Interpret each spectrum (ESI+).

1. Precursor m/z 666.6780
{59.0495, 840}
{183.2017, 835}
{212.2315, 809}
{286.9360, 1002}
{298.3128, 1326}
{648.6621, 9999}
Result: Tentative composition C43H88NO3+.

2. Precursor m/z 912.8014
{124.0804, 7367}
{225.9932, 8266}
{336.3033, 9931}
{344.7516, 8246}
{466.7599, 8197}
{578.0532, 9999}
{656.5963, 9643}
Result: Tentative composition C58H106NO6+. Much of the strong signal is not assigned to this ion.

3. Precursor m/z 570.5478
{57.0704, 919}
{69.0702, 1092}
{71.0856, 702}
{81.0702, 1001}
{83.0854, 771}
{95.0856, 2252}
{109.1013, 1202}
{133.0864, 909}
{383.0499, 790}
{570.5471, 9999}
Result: Low-mass fragments fit 133.0864 C6H13O3+, 109.1013 C8H13+, 95.0856 C7H11+, 83.0854 C6H11+, 81.0702 C6H9+, 71.0856 C5H11+, 69.0702 C5H9+, 57.0704 C4H9+. Commonly read as 133.0864 (polyethylene glycol unit), though other structures fit.

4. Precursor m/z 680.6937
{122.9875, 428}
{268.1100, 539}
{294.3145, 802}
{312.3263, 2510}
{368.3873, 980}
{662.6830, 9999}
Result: Likely the lipid Cer 44:0;O2 (C44H89NO3, [M+H]+).
Peaks:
294.3145 C20H40N+
312.3263 C20H42NO+
662.6830 C44H88NO2+ (loss of H2O)

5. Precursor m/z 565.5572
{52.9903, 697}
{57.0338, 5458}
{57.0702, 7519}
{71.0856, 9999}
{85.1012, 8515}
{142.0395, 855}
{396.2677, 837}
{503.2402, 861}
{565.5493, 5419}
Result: Ranked ion formulas (unconfirmed): C37H73O3+, score 0.86. The first would be C37H72O3 as [M+H]+. Under C37H73O3+: fragment formulas: 85.1012 C6H13+, 71.0856 C5H11+, 57.0702 C4H9+, 57.0338 C3H5O+.

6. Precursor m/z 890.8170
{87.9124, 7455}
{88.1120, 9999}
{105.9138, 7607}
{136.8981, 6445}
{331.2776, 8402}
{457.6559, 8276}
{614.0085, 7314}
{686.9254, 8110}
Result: Tentative composition C56H108NO6+. Much of the strong signal is not assigned to this ion.

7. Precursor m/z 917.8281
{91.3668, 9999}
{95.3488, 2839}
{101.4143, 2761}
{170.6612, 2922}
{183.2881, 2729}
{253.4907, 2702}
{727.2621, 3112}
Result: Composition C57H109N2O6+; not identified further. This ion alone may not settle the call. Much of the strong signal is not assigned to this ion.

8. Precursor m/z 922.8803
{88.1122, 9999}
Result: Tentative composition C58H116NO6+. Likely class: Glycerolipids.

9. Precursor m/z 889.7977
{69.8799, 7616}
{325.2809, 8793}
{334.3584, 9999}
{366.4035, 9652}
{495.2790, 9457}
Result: Composition C55H105N2O6+; not identified further. This ion alone may not settle the call. Much of the strong signal is not assigned to this ion.

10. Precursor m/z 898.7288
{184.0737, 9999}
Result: Likely the lipid PC 44:2 (C52H100NO8P, [M+H]+).
Peaks:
184.0737 C5H15NO4P+

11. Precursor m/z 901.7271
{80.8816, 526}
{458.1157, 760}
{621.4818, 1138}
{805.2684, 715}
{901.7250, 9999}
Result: Composition C57H98NaO6+; not identified further. This ion alone may not settle the call.

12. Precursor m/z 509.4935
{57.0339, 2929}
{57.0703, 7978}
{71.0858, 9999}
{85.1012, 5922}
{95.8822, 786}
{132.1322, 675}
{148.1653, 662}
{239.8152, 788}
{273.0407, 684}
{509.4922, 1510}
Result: Tentative composition C33H65O3+.
Peaks:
57.0339 C3H5O+
57.0703 C4H9+
71.0858 C5H11+
85.1012 C6H13+
509.4922 C33H65O3+ (precursor)

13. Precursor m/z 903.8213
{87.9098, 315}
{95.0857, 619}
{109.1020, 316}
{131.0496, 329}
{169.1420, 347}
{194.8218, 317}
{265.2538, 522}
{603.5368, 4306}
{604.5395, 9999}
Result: Composition C57H108NO6+; not identified further. What was isolated is the M+1 isotope of that ion.

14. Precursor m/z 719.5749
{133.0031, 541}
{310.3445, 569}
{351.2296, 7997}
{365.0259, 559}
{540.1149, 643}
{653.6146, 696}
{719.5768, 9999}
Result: Likely the lipid CE 22:6 (C49H76O2, [M+Na]+). This ion alone may not settle the call.
Peaks:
351.2296 C22H32NaO2+
719.5768 C49H76NaO2+ (precursor)

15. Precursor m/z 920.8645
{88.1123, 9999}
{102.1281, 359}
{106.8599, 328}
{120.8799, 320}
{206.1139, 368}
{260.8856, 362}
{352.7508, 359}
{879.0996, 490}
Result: Tentative composition C58H114NO6+. Likely class: Glycerolipids.

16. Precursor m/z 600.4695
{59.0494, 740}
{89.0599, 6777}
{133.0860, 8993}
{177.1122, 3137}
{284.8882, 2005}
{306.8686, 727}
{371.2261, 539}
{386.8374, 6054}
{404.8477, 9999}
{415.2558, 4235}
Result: Likely Polidocanol, CCCCCCCCCCCCOCCOCCOCCOCCOCCOCCOCCOCCOCCO or a close isomer (C30H62O10, [M+NH4]+). Likely class: Organooxygen compounds.
Chance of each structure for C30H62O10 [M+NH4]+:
0.88 Polidocanol, CCCCCCCCCCCCOCCOCCOCCOCCOCCOCCOCCOCCOCCO
0.12 something else
Peaks:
59.0494 C3H7O+
89.0599 C4H9O2+
133.0860 C6H13O3+
177.1122 C8H17O4+
415.2558 C18H39O10+ (loss of C12H27N)

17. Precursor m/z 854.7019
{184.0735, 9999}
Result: C50H97NO7P+; most likely C50H96NO7P as [M+H]+. No structure assigned. This scan alone may not settle the call.
Peaks:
184.0735 C5H15NO4P+

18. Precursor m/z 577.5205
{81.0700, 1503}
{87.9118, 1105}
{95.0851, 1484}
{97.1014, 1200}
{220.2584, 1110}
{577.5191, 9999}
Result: Tentative composition C37H69O4+.
Peaks:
81.0700 C6H9+
95.0851 C7H11+
97.1014 C7H13+
577.5191 C37H69O4+ (precursor)

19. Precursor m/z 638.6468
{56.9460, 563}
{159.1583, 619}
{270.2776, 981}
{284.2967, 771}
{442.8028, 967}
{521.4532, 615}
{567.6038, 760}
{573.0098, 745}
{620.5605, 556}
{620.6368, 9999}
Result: Ranked ion formulas (unconfirmed): C41H84NO3+, score 0.77. The first would be C41H83NO3 as [M+H]+. Mass differences fit H2O to 620.6368.

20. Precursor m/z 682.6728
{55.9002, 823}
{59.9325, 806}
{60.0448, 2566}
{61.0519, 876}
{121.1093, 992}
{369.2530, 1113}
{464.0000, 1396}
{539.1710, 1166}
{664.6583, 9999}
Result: Likely the lipid Cer 43:0;O3 (C43H87NO4, [M+H]+).
Peaks:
60.0448 C2H6NO+
664.6583 C43H86NO3+ (loss of H2O)

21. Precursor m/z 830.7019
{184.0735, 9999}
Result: C48H97NO7P+; most likely C48H96NO7P as [M+H]+. No structure assigned.
Peaks:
184.0735 C5H15NO4P+

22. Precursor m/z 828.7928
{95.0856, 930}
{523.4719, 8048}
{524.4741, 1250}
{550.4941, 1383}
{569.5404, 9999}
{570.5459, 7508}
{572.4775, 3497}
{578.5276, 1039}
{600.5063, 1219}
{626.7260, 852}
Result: Low-mass fragments fit 95.0856 C7H11+.

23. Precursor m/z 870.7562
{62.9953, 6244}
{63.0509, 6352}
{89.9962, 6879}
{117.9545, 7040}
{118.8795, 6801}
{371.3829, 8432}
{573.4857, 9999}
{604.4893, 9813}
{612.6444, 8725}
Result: Composition C55H100NO6+; not identified further.

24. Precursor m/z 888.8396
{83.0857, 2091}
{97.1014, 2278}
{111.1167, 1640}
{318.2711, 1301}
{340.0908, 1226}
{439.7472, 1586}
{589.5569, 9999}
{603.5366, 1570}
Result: Tentative composition C57H110NO5+.
Peaks:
83.0857 C6H11+
97.1014 C7H13+
111.1167 C8H15+
589.5569 C39H73O3+
603.5366 C39H71O4+

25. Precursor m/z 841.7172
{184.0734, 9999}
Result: A weak lead: SM 44:2;O2, C49H97N2O6P, [M+H]+.
Peaks:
184.0734 C5H15NO4P+

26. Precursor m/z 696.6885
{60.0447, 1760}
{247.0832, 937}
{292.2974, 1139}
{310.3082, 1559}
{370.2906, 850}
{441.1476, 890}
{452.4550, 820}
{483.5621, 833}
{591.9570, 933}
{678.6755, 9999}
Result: Ranked ion formulas (unconfirmed): C44H90NO4+, score 0.91. The first would be C44H89NO4 as [M+H]+. Under C44H90NO4+: fragment formulas: 678.6755 C44H88NO3+, 60.0447 C2H6NO+. Mass differences fit H2O to 678.6755.

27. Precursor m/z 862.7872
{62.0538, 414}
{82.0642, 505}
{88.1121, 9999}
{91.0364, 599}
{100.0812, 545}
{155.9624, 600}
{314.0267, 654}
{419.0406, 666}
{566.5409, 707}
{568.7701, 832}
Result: Tentative composition C54H104NO6+.

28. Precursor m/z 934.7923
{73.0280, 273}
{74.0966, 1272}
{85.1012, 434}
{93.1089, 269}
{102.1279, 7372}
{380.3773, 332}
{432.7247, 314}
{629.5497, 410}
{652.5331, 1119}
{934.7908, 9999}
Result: Composition C59H106NaO6+; not identified further. What was isolated is the M+1 isotope of that ion.

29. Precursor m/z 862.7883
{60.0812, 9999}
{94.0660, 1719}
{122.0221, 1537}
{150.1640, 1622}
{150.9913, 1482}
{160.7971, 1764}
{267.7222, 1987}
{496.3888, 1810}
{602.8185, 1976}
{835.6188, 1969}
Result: Tentative composition C54H104NO6+.

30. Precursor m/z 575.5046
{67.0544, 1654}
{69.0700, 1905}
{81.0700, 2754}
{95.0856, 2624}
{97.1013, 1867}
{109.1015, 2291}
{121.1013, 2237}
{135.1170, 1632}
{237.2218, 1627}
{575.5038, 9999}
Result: Low-mass fragments fit 135.1170 C10H15+, 121.1013 C9H13+, 109.1015 C8H13+, 97.1013 C7H13+, 95.0856 C7H11+, 81.0700 C6H9+, 69.0700 C5H9+, 67.0544 C5H7+.

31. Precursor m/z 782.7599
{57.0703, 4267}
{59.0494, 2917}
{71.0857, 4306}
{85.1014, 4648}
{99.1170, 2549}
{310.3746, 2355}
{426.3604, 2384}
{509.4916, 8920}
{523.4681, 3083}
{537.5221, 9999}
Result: Composition C49H100NO5+; not identified further.
Peaks:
57.0703 C4H9+
59.0494 C3H7O+
71.0857 C5H11+
85.1014 C6H13+
99.1170 C7H15+
509.4916 C33H65O3+

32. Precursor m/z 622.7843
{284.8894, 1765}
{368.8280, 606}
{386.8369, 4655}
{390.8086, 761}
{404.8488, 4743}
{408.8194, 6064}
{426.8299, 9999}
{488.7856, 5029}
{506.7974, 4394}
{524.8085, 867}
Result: Reads as inorganic or metal-containing ion.

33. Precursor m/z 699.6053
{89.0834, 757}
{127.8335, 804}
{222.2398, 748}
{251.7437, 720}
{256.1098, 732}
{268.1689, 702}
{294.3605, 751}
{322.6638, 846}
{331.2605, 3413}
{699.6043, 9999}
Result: Composition C47H80NaO2+; not identified further. This ion alone may not settle the call.

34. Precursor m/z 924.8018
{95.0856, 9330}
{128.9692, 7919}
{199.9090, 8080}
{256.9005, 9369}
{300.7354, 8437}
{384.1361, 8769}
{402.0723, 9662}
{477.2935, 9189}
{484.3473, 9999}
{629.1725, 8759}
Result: Composition C57H107NNaO6+; not identified further. This ion alone may not settle the call. Much of the strong signal is not assigned to this ion.

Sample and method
Species: Homo sapiens
Acquired on: Thermo Q Exactive Orbitrap
Method: positive polarity, reversed-phase C18
Extract: butanol-methanol (1:1)
Material: LNCaP AI cells
Strain: LNCaP AI
Sample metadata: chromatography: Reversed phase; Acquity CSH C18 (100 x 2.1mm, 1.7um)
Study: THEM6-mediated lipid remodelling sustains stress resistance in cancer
